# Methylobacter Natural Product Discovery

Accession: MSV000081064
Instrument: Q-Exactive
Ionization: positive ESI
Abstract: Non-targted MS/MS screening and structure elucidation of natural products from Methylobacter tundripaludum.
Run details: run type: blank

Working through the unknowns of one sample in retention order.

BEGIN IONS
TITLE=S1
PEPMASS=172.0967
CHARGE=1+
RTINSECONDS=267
87.0442 100 C4H7O2+ (C4H7NO lost)
172.0969 32 precursor
148.9772 12
130.9667 5
86.0603 4
125.9614 3
101.0597 3
107.9505 2
89.9397 1
112.0756 1
END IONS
Ion formula probably C8H14NO3+. Possibly formed in the source. Confidence 0.77.

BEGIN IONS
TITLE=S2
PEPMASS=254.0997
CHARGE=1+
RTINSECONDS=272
172.0969 100 C8H14NO3+ (C2H3NaO2 lost)
87.0442 67 C4H7O2+
186.1126 16 C9H16NO3+ (CHNaO2 lost)
254.0997 15 precursor
101.0597 7 C5H9O2+
194.0794 6 C8H13NNaO3+ (C2H4O2 lost)
158.0813 3
86.0602 3
219.1229 2
131.0706 1
END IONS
Tentatively 2-[acetyl(2-acetyloxyethyl)amino]ethyl acetate, CC(=O)OCCN(CCOC(C)=O)C(C)=O (C10H17NO5, [M+Na]+). Likely class: Carboxylic acids and derivatives. Confidence 0.65.
Possible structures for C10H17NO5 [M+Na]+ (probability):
- 65% 2-[acetyl(2-acetyloxyethyl)amino]ethyl acetate, CC(=O)OCCN(CCOC(C)=O)C(C)=O
- 35% something else

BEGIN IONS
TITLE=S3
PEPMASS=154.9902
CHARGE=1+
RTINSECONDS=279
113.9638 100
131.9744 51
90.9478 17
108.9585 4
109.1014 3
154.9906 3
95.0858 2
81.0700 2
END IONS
Likely inorganic or metal-containing ion. Confidence 0.80.

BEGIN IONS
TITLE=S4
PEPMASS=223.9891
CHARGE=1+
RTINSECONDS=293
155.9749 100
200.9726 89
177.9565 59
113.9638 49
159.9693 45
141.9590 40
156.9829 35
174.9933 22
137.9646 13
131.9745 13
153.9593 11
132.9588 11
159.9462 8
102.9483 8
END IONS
Likely inorganic or metal-containing ion. Confidence 0.80.

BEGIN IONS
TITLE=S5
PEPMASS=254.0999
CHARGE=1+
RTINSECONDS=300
172.0970 100 C8H14NO3+ (C2H3NaO2 lost)
87.0442 60 C4H7O2+
254.0998 18 precursor
186.1126 13 C9H16NO3+ (CHNaO2 lost)
101.0598 7 C5H9O2+
194.0791 6 C8H13NNaO3+ (C2H4O2 lost)
86.0601 2
158.0814 2
END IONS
Tentatively 2-[acetyl(2-acetyloxyethyl)amino]ethyl acetate, CC(=O)OCCN(CCOC(C)=O)C(C)=O (C10H17NO5, [M+Na]+). Likely class: Carboxylic acids and derivatives. Confidence 0.65.
Possible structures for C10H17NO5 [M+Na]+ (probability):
- 65% 2-[acetyl(2-acetyloxyethyl)amino]ethyl acetate, CC(=O)OCCN(CCOC(C)=O)C(C)=O
- 35% something else

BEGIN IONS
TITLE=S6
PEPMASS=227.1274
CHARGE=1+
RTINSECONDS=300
90.9767 100
121.0647 78 C8H9O+
83.0856 50 C6H11+
93.0700 27 C7H9+
186.1860 23
89.0598 18 C4H9O2+
158.9640 7
109.1011 7 C8H13+
95.0856 7 C7H11+
121.1011 7 C9H13+
227.1257 6 precursor
97.1010 5 C7H13+
107.0854 5 C8H11+
81.0701 5 C6H9+
END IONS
Ion formula C12H19O4+; adduct and structure open. Confidence 0.94.

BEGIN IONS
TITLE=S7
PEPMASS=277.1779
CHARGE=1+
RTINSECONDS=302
165.0548 100 C9H9O3+
147.0442 80 C9H7O2+ coumaroyl acylium
221.1177 42 C13H17O3+ from *c1cc(C=CC(=O)O)cc(C(C)(C)C)c1O
277.1789 29 precursor
172.0972 27
203.1068 17 C13H15O2+ (C4H10O lost)
87.0442 14 C4H7O2+
157.0499 9
259.1697 7 C17H23O2+ (H2O lost)
235.1701 6 C15H23O2+ (C2H2O lost)
149.0237 2
189.8819 2
199.2565 2
91.0546 1
END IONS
[M+H]+ of C17H24O3, probably 3,5-Di-tert-butyl-4-hydroxycinnamic acid, (E)-, CC(C)(C)c1cc(C=CC(=O)O)cc(C(C)(C)C)c1O. Likely class: Cinnamic acids and derivatives. Confidence 0.71.
Possible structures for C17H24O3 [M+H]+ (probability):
- 71% 3,5-Di-tert-butyl-4-hydroxycinnamic acid, (E)-, CC(C)(C)c1cc(C=CC(=O)O)cc(C(C)(C)C)c1O
- 29% something else

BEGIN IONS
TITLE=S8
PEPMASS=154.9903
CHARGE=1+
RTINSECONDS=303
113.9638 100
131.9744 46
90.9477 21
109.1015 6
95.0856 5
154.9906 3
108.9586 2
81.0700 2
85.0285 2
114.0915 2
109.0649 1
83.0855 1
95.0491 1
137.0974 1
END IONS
Reads as iron adduct ion (FeC4H7N2O+). Confidence 0.92.

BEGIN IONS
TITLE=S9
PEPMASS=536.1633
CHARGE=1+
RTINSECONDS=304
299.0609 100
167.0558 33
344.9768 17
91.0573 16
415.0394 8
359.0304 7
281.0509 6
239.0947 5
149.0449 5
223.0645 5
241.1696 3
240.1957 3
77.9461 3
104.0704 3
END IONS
Likely siloxane background ion. Confidence 0.95.

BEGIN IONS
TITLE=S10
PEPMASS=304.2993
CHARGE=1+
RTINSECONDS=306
304.2994 100 precursor
91.0543 38 C7H7+
212.2375 22 C14H30N+ (C7H8 lost)
END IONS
[M]+ of C21H38N: Benzododecinium, CCCCCCCCCCCC[N+](C)(C)Cc1ccccc1, or an isomer much like it. Likely class: Benzene and substituted derivatives. Confidence 0.97.
Possible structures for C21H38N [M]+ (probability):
- 97% Benzododecinium, CCCCCCCCCCCC[N+](C)(C)Cc1ccccc1
- 3% something else

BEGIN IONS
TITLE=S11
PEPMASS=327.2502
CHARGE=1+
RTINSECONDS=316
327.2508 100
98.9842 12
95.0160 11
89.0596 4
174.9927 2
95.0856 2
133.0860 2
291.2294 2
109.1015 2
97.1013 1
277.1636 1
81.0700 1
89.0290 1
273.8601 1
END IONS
Ion formula probably C17H36NaO4+. This ion alone may not settle the call.

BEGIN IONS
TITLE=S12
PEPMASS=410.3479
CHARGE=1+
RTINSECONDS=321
89.0598 100
133.0860 67
239.1491 46 C10H23O6+
393.3211 26 C21H45O6+ (NH3 lost)
85.1012 17 C6H13+
177.1121 10
151.0962 5 C6H15O4+
195.1229 4 C8H19O5+
243.2315 2
107.0703 2
80.9481 2
99.1170 2
216.9235 2
287.2568 2
END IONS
[M+NH4]+ of C21H44O6; a weak lead is 2-[2-[2-[2-(2-undecoxyethoxy)ethoxy]ethoxy]ethoxy]ethanol, CCCCCCCCCCCOCCOCCOCCOCCOCCO or something close to it. Likely class: Organooxygen compounds. Confidence 0.66.
Possible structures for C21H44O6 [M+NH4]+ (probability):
- 66% 2-[2-[2-[2-(2-undecoxyethoxy)ethoxy]ethoxy]ethoxy]ethanol, CCCCCCCCCCCOCCOCCOCCOCCOCCO
- 5% CC(C)CCCCCCCCOCCOCCOCCOCCOCCO
- 29% something else

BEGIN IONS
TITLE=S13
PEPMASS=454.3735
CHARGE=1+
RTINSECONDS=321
89.0597 100 C4H9O2+
133.0857 55 C6H13O3+
283.1737 36 C12H27O7+
177.1116 27 C8H17O4+
437.3492 21 C23H49O7+ (NH3 lost)
87.0437 7 C4H7O2+
189.8046 6
85.1010 6 C6H13+
108.8895 6
145.1662 5
END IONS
[M+NH4]+ of C23H48O7; a weak lead is CCCCCCCCCCCOCCOCCOCCOCCOCCOCCO or something close to it. Likely class: Organooxygen compounds. Confidence 0.65.
Possible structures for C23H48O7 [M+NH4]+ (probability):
- 65% CCCCCCCCCCCOCCOCCOCCOCCOCCOCCO
- 35% something else

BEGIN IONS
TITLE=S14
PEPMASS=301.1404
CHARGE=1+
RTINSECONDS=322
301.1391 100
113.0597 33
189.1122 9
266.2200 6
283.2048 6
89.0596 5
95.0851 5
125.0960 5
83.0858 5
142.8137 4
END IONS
Small ions: 89.0596 C4H9O2+, 83.0858 C6H11+. Commonly read as 89.0596 (polyethylene glycol unit), though other structures fit. Ranked ion formulas (unconfirmed): C11H26O7P+, score 0.14.

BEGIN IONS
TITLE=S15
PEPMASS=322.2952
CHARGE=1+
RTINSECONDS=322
151.0966 100 C6H15O4+
89.0598 85
133.0861 20
85.1013 13 C6H13+
305.2704 12 C17H37O4+ (NH3 lost)
107.0703 6 C4H11O3+
287.2351 1
END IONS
[M+NH4]+ of C17H36O4; a weak lead is 2-[2-(2-undecoxyethoxy)ethoxy]ethanol, CCCCCCCCCCCOCCOCCOCCO or something close to it. Likely class: Organooxygen compounds. Confidence 0.69.
Possible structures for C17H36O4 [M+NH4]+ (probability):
- 69% 2-[2-(2-undecoxyethoxy)ethoxy]ethanol, CCCCCCCCCCCOCCOCCOCCO
- 7% 2-[2-[2-(9-methyldecoxy)ethoxy]ethoxy]ethanol, CC(C)CCCCCCCCOCCOCCOCCO
- 24% something else

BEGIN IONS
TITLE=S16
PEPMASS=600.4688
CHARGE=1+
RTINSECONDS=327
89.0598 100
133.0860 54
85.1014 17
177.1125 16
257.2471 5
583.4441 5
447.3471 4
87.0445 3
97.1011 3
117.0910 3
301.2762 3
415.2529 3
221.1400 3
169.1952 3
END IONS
Small ions: 89.0598 C4H9O2+, 85.1014 C6H13+. Commonly read as 89.0598 (polyethylene glycol unit), though other structures fit. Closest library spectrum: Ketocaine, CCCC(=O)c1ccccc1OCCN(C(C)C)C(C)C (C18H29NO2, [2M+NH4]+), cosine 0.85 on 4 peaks; too weak to name it.

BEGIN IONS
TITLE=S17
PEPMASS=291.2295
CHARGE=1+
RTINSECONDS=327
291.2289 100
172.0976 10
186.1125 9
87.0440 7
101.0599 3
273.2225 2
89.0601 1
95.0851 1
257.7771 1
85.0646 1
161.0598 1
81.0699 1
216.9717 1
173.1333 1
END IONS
Small ions: 89.0601 C4H9O2+, 87.0440 C4H7O2+.

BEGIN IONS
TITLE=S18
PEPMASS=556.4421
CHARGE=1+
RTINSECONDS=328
89.0598 100 C4H9O2+
133.0860 65 C6H13O3+
177.1119 20 C8H17O4+
539.4161 12 C28H59O9+ (NH3 lost)
85.1012 12 C6H13+
87.0441 10 C4H7O2+
371.2289 5 C16H35O9+
226.9514 5
90.9768 5
216.9228 5
299.0616 4
223.0622 4
111.1169 4
205.9010 3
END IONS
[M+NH4]+ of C28H58O9; a weak lead is Octaethylene glycol monododecyl ether, CCCCCCCCCCCCOCCOCCOCCOCCOCCOCCOCCOCCO or something close to it. Likely class: Organooxygen compounds. Confidence 0.56.
Possible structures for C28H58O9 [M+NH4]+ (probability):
- 56% Octaethylene glycol monododecyl ether, CCCCCCCCCCCCOCCOCCOCCOCCOCCOCCOCCOCCO
- 44% something else

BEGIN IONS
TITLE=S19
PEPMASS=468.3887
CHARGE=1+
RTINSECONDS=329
89.0598 100
133.0860 61
451.3633 27 C24H51O7+ (NH3 lost)
283.1739 24 C12H27O7+
85.1013 15 C6H13+
177.1122 15
257.2479 8 C16H33O2+
97.1010 5 C7H13+
239.1495 3
447.3483 3
87.0444 3
117.0905 2
427.2210 2
195.1223 2
END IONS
C24H54NO7+; most likely C24H50O7 as [M+NH4]+. No structure assigned. Likely class: Organooxygen compounds. Confidence 0.82.
Possible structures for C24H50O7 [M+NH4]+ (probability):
- 38% Hexaethylene glycol monododecyl ether, CCCCCCCCCCCCOCCOCCOCCOCCOCCOCCO
- 5% CCCCCCCCCCC(C)OCCOCCOCCOCCOCCOCCO (in silico)
- 57% something else

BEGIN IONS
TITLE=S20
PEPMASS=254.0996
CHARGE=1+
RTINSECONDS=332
172.0970 100 C8H14NO3+ (C2H3NaO2 lost)
87.0442 51 C4H7O2+
254.0998 16 precursor
186.1124 6 C9H16NO3+ (CHNaO2 lost)
194.0788 6 C8H13NNaO3+ (C2H4O2 lost)
101.0597 3
86.0602 3
158.0815 1
END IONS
Tentatively 2-[acetyl(2-acetyloxyethyl)amino]ethyl acetate, CC(=O)OCCN(CCOC(C)=O)C(C)=O (C10H17NO5, [M+Na]+). Likely class: Carboxylic acids and derivatives. Confidence 0.65.
Possible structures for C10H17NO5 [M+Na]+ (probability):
- 65% 2-[acetyl(2-acetyloxyethyl)amino]ethyl acetate, CC(=O)OCCN(CCOC(C)=O)C(C)=O
- 35% something else

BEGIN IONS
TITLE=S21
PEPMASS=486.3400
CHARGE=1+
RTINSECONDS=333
315.1805 100 C16H27O6+
121.0650 62 C8H9O+
89.0598 57
165.0916 45 C10H13O2+
133.0860 43
85.1014 26 C6H13+
291.2315 19 C19H31O2+
247.2050 17 C17H27O+
209.1168 15 C12H17O3+
486.3391 10 precursor
441.3239 9 C25H45O6+ (CH3NO lost)
177.1129 7
87.0444 6 C4H7O2+
224.8094 6
END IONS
C26H48NO7+; most likely C26H44O7 as [M+NH4]+. No structure assigned. Confidence 0.74.
Possible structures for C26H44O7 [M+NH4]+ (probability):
- 13% CCCCCCCCCc1ccc(OCCOCCOCCOCCOCCC(=O)O)cc1
- 87% something else

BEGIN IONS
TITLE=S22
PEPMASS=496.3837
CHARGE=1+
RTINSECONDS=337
89.0597 100 C4H9O2+
133.0858 48 C6H13O3+
283.1749 27 C12H27O7+
451.3632 25 C24H51O7+ (CH3NO lost)
177.1117 20 C8H17O4+
85.1013 18 C6H13+
298.7999 6
89.8648 4
83.0849 4
END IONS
C25H54NO8+; most likely C25H50O8 as [M+NH4]+. No structure assigned. Likely class: Carboxylic acids and derivatives. Confidence 0.74.
Possible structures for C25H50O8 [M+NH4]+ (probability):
- 16% CCCCCCCCCCCCOCCOCCOCCOCCOCCOCCOC=O (in silico)
- 84% something else

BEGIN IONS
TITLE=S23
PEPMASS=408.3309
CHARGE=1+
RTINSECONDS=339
89.0599 100
195.1232 70 C8H19O5+
133.0860 54
363.3118 48 C20H43O5+ (CH3NO lost)
85.1014 24 C6H13+
177.1121 6
107.0705 6 C4H11O3+
110.0942 5
151.0964 4 C6H15O4+
126.1286 4
104.9592 4
117.0533 4
END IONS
[M+NH4]+ of C21H42O6; a weak lead is 2-[2-[2-(2-dodecoxyethoxy)ethoxy]ethoxy]ethyl formate, CCCCCCCCCCCCOCCOCCOCCOCCOC=O or something close to it. Likely class: Carboxylic acids and derivatives. Confidence 0.56.
Possible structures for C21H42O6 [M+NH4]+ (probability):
- 56% 2-[2-[2-(2-dodecoxyethoxy)ethoxy]ethoxy]ethyl formate, CCCCCCCCCCCCOCCOCCOCCOCCOC=O
- 44% something else

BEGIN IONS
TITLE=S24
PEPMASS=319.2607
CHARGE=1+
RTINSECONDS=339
319.2608 100 precursor
113.0598 49 C6H9O2+
114.0631 28
89.0600 9
82.9453 6
87.0443 6 C4H7O2+
88.1108 4
256.0212 4
134.1372 4
93.9513 4
END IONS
Ion formula probably C19H36NaO2+. This ion alone may not settle the call. Confidence 0.75.

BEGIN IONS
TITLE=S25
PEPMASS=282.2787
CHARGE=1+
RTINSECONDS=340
282.2781 100 precursor
247.2422 45 C18H31+ (H2O + NH3 lost)
186.1126 35
83.0857 34 C6H11+
95.0857 32 C7H11+
97.1013 31 C7H13+
111.1171 23 C8H15+
265.2522 22 C18H33O+ (NH3 lost)
101.0598 21
135.1169 21 C10H15+
121.1012 20 C9H13+
81.0701 20 C6H9+
109.1014 18 C8H13+
149.1326 16 C11H17+
END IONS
C18H36NO+; most likely C18H35NO as [M+H]+. No structure assigned. Likely class: Fatty Acyls. Confidence 0.74.

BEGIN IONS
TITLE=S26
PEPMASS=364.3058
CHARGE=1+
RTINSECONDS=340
151.0967 100 C6H15O4+
89.0598 86
133.0860 22
85.1012 20 C6H13+
319.2834 19 C18H39O4+ (CH3NO lost)
179.0914 5 C7H15O5+
161.0819 5 C7H13O4+
107.0704 4 C4H11O3+
338.2046 3
90.9031 2
END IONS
C19H42NO5+; most likely C19H38O5 as [M+NH4]+. No structure assigned. This scan alone may not settle the call. Confidence 0.81.
Possible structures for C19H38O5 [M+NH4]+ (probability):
- 48% 2-[2-(2-dodecoxyethoxy)ethoxy]ethyl formate, CCCCCCCCCCCCOCCOCCOCCOC=O
- 52% something else

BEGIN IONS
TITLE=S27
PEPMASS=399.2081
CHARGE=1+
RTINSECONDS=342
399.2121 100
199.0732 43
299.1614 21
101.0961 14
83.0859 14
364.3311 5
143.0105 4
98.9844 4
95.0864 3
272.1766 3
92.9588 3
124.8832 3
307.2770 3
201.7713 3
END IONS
Small ions: 95.0864 C7H11+, 83.0859 C6H11+. Ranked ion formulas (unconfirmed): C22H33NaO3P+, score 0.09.

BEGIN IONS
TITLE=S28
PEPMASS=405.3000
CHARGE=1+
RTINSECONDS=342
405.2995 100 precursor
359.2942 12 C24H39O2+ (CH2O2 lost)
313.1815 2
165.1951 2
94.8668 2
END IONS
Ion formula probably C25H41O4+. Confidence 0.68.

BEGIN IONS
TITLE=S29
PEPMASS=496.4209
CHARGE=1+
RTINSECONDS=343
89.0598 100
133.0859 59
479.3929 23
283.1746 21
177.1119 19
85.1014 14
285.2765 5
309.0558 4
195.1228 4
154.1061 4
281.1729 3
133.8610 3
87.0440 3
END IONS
Precursor loses NH3 to 479.3929. Small ions: 89.0598 C4H9O2+, 85.1014 C6H13+. Commonly read as 89.0598 (polyethylene glycol unit), though other structures fit.
